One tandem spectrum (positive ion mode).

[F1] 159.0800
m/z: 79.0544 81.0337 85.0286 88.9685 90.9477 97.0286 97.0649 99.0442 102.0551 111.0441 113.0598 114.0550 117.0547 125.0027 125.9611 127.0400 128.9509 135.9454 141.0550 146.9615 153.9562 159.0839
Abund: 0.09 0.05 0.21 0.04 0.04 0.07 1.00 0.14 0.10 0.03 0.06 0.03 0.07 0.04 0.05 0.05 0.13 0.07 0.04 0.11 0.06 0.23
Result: By mass alone: 97.0649 C6H9O+, 81.0337 C5H5O+, 79.0544 C6H7+. Tentative formulas, best first: C11H11O+ (score 0.11, explains 25%). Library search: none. RT 53 s.

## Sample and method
Source given for the study: environmental samples
Instrument: Q Exactive
Extract: solid-phase extraction (PPL)
Material: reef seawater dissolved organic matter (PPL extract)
Setting: coral reef, Moorea
Dataset: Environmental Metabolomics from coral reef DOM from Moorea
